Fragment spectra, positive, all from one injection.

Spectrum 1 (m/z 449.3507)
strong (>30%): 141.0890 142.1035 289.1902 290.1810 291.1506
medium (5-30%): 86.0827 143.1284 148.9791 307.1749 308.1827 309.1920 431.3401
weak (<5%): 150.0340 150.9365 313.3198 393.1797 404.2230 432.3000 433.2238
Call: Losses from the precursor: H2O to 431.3401. By mass alone: 143.1284 C6H15N4+. It comes off at 40.7 min.

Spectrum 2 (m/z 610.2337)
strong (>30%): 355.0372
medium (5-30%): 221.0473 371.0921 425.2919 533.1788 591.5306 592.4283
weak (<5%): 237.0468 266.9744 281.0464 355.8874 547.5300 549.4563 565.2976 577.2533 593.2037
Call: Reads as siloxane background ion. A better scan would help confirm this. It comes off at 41.1 min.

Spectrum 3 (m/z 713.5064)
strong (>30%): 155.0094 [C3H8O5P+] 211.0351 [C6H12O6P+] 713.5073 [C40H74O8P+ precursor]
medium (5-30%): 95.0851 [C7H11+] 97.1008 [C7H13+] 98.9837 [H4O4P+] 109.1007 [C8H13+] 121.1005 [C9H13+] 123.1161 [C9H15+] 135.1161 [C10H15+] 136.9991 [C3H6O4P+] 195.0403 [C6H12O5P+] 239.2355 [C16H31O+] 265.2510 [C18H33O+] 375.2274 [C19H36O5P+] 401.2428 [C21H38O5P+]
weak (<5%): 93.0695 107.0850 139.0148 149.1315 [C11H17+] 247.2404 [C18H31+] 393.2379
Call: Tentatively the lipid PA 37:3 (C40H73O8P, [M+H]+). It comes off at 41.3 min.

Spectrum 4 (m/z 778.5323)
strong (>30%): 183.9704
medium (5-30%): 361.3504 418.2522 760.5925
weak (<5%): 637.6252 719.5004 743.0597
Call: Best ion formula, uncertain: C44H77NO8P+. Some main peaks are unassigned, so the spectrum may be mixed. It comes off at 41.3 min.

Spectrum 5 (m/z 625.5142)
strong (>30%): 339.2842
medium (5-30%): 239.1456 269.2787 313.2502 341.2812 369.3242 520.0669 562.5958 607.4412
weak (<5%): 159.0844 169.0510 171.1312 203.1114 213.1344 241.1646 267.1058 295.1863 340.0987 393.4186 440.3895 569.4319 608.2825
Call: The ion is C41H69O4+. A better scan would help confirm this. Some main peaks are unassigned, so the spectrum may be mixed. It comes off at 41.9 min.

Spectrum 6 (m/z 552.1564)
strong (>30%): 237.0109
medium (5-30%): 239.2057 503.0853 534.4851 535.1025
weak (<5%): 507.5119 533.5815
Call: Formula candidates: C20H31N3O13P+, score 0.08. It comes off at 42.1 min.

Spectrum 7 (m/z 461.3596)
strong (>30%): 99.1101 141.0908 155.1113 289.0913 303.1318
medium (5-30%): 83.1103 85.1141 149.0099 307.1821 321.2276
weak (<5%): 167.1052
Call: Best ion formula, uncertain: C29H49O4+. Another ion of the same compound would help confirm this. Some main peaks are unassigned, so the spectrum may be mixed. It comes off at 42.2 min.

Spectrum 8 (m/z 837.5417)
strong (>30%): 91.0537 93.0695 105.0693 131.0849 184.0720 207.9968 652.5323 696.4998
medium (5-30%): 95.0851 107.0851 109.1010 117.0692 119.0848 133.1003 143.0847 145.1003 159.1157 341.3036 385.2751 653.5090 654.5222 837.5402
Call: By mass alone: 159.1157 C12H15+, 145.1003 C11H13+, 143.0847 C11H11+, 133.1003 C10H13+, 131.0849 C10H11+, 119.0848 C9H11+, 117.0692 C9H9+, 109.1010 C8H13+, 107.0851 C8H11+, 105.0693 C8H9+, 95.0851 C7H11+, 93.0695 C7H9+, 91.0537 C7H7+. It comes off at 42.4 min.

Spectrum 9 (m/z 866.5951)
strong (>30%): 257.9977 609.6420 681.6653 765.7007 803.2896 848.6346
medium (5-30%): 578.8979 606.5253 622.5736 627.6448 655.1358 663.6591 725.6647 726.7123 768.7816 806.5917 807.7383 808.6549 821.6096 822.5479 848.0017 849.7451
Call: Best ion formula, uncertain: C47H85N3O9P+. Another ion of the same compound would help confirm this. It comes off at 43.5 min.

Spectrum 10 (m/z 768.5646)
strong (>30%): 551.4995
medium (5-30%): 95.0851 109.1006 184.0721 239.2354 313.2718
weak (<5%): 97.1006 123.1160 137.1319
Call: By mass alone: 109.1006 C8H13+, 95.0851 C7H11+. It comes off at 43.9 min.

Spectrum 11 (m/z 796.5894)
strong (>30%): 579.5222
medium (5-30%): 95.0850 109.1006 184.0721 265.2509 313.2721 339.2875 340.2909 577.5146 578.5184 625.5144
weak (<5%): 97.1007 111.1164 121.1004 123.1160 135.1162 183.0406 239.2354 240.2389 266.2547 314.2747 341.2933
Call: By mass alone: 109.1006 C8H13+, 95.0850 C7H11+. It comes off at 44.0 min.

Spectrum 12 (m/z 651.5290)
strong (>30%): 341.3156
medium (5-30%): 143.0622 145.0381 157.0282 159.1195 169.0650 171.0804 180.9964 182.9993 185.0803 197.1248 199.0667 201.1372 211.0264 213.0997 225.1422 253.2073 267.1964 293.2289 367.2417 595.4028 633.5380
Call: The ion is C43H71O4+. A better scan would help confirm this. Some main peaks are unassigned, so the spectrum may be mixed. It comes off at 44.4 min.

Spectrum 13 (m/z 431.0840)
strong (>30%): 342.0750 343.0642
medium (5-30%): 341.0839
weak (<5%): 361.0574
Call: Formula candidates: C15H19N4O9S+, score 0.60. Top candidate: [M+H]+ of C15H18N4O9S. Under C15H19N4O9S+: fragment formulas: 343.0642 C15H11N4O6+, 342.0750 C13H16N3O6S+. It comes off at 45.0 min.

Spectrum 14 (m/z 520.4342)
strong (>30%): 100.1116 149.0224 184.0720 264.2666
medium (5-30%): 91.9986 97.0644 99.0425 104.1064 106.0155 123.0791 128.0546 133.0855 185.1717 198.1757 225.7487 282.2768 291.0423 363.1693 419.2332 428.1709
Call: Formula candidates: C29H62NO4S+, score 0.15. By mass alone: 133.0855 C6H13O3+, 104.1064 C5H14NO+, 100.1116 C6H14N+, 97.0644 C6H9O+. It comes off at 45.0 min.

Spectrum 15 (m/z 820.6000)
strong (>30%): 603.5304 [C39H71O4+]
medium (5-30%): 95.0850 [C7H11+] 109.1006 [C8H13+] 121.1004 [C9H13+] 135.1161 [C10H15+] 184.0720 [C5H15NO4P+] 198.9727 265.2509 [C18H33O+] 338.3033 [C21H40NO2+] 339.2874 [C21H39O3+] 436.2787 [C21H43NO6P+]
weak (<5%): 97.1007 [C7H13+] 107.0849 111.1162 123.1162 149.1315 247.2399
Call: Best ion formula, uncertain: C44H87NO10P+. It comes off at 45.6 min.

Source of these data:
Source: Mus musculus
MS platform: LTQ Orbitrap Velos Pro
Material: lung
Method: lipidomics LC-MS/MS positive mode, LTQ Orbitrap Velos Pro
Time: 7 days
Dataset: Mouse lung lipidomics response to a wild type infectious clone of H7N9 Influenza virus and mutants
Keywords: omics, lipidomics, H7N9
